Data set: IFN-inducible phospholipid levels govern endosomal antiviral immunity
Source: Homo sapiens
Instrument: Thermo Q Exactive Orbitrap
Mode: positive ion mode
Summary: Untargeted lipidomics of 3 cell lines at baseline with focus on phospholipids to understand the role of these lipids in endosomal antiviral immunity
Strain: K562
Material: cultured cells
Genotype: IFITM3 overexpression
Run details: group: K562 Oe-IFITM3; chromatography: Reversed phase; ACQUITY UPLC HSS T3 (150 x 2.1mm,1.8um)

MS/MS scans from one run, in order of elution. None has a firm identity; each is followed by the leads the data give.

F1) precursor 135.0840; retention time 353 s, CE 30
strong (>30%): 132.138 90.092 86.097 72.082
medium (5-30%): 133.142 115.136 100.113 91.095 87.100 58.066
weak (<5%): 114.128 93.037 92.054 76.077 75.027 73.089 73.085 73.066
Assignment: Formula: undetermined. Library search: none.

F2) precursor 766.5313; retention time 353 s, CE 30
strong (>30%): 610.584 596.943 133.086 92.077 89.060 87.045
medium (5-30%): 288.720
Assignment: Ion C39H76NO13+, likely [M+NH4]+ of C39H72O13; structure open. A better scan would help confirm this.
Chance of each structure for C39H72O13 [M+NH4]+: CCCCCCCCCc1ccc(OCCOCCOCCOCCOCCOCCOCCOCCOCCOCCOCCOCCO)cc1 0.20; something else 0.80
Assigned peaks: 133.086 = C6H13O3+; 89.060 = C4H9O2+; 87.045 = C4H7O2+

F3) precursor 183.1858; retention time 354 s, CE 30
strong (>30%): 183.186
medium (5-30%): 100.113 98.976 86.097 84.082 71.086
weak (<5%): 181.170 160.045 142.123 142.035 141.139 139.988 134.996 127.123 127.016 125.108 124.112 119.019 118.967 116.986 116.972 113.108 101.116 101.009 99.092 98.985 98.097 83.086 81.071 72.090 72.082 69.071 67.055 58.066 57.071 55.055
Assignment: Ion C11H23N2+, likely [M+H]+ of C11H22N2; structure open.
Assigned peaks: 183.186 = C11H23N2+ precursor; 141.139 = C8H17N2+ (C3H6 lost); 127.123 = C7H15N2+ (C4H8 lost); 125.108 = C7H13N2+ (C4H10 lost); 124.112 = C8H14N+ (C3H9N lost); 113.108 = C6H13N2+ (C5H10 lost); 100.113 = C6H14N+ (C5H9N lost); 99.092 = C5H11N2+ (C6H12 lost); 98.097 = C6H12N+ (C5H11N lost); 86.097 = C5H12N+ (C6H11N lost); 84.082 = C5H10N+ (C6H13N lost); 83.086 = C6H11+; 81.071 = C6H9+; 72.082 = C4H10N+; 71.086 = C5H11+; 69.071 = C5H9+; 67.055 = C5H7+; 58.066 = C3H8N+; 57.071 = C4H9+

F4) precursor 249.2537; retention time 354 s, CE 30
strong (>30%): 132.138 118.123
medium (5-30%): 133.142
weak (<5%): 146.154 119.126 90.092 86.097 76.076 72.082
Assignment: Low-mass fragments fit 132.138 C7H18NO+, 118.123 C6H16NO+. Formula: undetermined. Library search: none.

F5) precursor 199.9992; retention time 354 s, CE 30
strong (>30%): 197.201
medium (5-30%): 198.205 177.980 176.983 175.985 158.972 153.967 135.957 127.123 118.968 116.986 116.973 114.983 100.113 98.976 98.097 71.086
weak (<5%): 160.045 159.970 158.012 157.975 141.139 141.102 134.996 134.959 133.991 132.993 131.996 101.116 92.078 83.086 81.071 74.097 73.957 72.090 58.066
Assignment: Formula: undetermined. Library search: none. The spectrum may be mixed.

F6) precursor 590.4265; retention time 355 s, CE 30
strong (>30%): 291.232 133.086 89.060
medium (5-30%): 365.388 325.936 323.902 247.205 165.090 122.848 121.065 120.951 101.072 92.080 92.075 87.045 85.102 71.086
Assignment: [M+NH4]+ of C31H56O9; a weak lead is CCCCCCCCCc1ccc(OCCOCCOCCOCCOCCOCCOCCOCCO)cc1 or something close to it. Likely class: Phenol ethers.
Chance of each structure for C31H56O9 [M+NH4]+: CCCCCCCCCc1ccc(OCCOCCOCCOCCOCCOCCOCCOCCO)cc1 0.42; CCCCCCC(C)(C)c1ccc(OCCOCCOCCOCCOCCOCCOCCOCCO)cc1 0.07; CCC(C)CCC(CC)c1ccc(OCCOCCOCCOCCOCCOCCOCCOCCO)cc1 0.03; something else 0.48
Assigned peaks: 291.232 = C19H31O2+; 121.065 = C8H9O+; 87.045 = C4H7O2+; 85.102 = C6H13+; 71.086 = C5H11+

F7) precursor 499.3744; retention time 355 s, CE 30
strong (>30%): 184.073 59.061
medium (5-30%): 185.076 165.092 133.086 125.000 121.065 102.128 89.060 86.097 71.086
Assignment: Low-mass fragments fit 165.092 C10H13O2+, 121.065 C8H9O+, 102.128 C6H16N+, 89.060 C4H9O2+, 86.097 C5H12N+, 71.086 C5H11+. Often a marker: 89.060 (polyethylene glycol unit); isomers are possible. Formula: undetermined. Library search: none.

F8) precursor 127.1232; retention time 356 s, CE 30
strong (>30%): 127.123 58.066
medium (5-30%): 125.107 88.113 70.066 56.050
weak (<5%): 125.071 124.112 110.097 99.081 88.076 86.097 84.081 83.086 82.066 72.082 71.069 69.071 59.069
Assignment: Ion C7H15N2+, likely [M+H]+ of C7H14N2; structure open.
Assigned peaks: 127.123 = C7H15N2+ precursor; 88.113 = C5H14N+ (C2HN lost); 72.082 = C4H10N+ (C3H5N lost); 70.066 = C4H8N+ (C3H7N lost); 58.066 = C3H8N+ (C4H7N lost); 56.050 = C3H6N+ (C4H9N lost)

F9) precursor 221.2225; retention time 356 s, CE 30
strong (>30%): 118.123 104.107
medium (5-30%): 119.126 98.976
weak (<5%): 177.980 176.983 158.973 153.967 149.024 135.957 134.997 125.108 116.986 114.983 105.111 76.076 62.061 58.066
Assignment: Low-mass fragments fit 118.123 C6H16NO+, 104.107 C5H14NO+. Often a marker: 104.107 (choline); isomers are possible. Formula: undetermined. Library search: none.

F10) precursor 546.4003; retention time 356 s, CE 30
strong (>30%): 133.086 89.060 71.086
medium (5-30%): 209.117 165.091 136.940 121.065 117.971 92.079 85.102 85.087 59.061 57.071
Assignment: [M+NH4]+ of C29H52O8; a weak lead is CCCCCCCCCc1ccc(OCCOCCOCCOCCOCCOCCOCCO)cc1 or something close to it.
Chance of each structure for C29H52O8 [M+NH4]+: CCCCCCCCCc1ccc(OCCOCCOCCOCCOCCOCCOCCO)cc1 0.41; something else 0.59
Assigned peaks: 165.091 = C10H13O2+; 121.065 = C8H9O+; 85.102 = C6H13+; 71.086 = C5H11+; 57.071 = C4H9+

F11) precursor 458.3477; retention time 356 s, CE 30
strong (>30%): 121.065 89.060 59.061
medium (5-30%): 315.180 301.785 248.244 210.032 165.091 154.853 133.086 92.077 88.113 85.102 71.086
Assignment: Tentative composition C25H48NO6+. A better scan would help confirm this.

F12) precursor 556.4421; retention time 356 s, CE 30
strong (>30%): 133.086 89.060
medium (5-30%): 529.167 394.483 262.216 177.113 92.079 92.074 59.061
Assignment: [M+NH4]+ of C28H58O9; probably Octaethylene glycol monododecyl ether, CCCCCCCCCCCCOCCOCCOCCOCCOCCOCCOCCOCCO or a near isomer.
Chance of each structure for C28H58O9 [M+NH4]+: Octaethylene glycol monododecyl ether, CCCCCCCCCCCCOCCOCCOCCOCCOCCOCCOCCOCCO 0.73; something else 0.27
Assigned peaks: 177.113 = C8H17O4+; 133.086 = C6H13O3+; 89.060 = C4H9O2+

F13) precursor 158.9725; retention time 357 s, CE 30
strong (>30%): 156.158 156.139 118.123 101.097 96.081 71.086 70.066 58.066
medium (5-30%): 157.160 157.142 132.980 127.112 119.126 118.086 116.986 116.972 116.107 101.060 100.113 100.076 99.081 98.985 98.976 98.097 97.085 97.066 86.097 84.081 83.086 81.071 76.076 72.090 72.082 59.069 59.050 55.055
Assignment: Formula: undetermined. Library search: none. The spectrum may be mixed.

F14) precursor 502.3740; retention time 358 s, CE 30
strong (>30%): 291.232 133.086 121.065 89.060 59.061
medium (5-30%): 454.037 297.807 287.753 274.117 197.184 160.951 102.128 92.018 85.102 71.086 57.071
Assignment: Ion C27H52NO7+, likely [M+NH4]+ of C27H48O7; structure open. A better scan would help confirm this.
Chance of each structure for C27H48O7 [M+NH4]+: CCCCCCCCCc1ccc(OCCOCCOCCOCCOCCOCCO)cc1 0.32; something else 0.68
Assigned peaks: 121.065 = C8H9O+; 85.102 = C6H13+; 71.086 = C5H11+; 57.071 = C4H9+

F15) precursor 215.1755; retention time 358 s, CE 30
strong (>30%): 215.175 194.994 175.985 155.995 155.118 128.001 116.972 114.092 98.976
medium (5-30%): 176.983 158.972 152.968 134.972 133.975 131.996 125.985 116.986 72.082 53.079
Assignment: Tentative composition C11H23N2O2+. This spectrum alone may not be enough to confirm it. Some main peaks are unassigned, so the spectrum may be mixed.

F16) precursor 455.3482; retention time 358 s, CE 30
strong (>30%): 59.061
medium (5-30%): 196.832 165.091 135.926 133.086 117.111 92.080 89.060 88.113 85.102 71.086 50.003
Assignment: Tentative composition C25H47N2O5+. This ion alone may not settle the call.
Assigned peaks: 165.091 = C10H13O2+; 88.113 = C5H14N+; 85.102 = C6H13+; 71.086 = C5H11+; 59.061 = C2H7N2+; 50.003 = C3N+
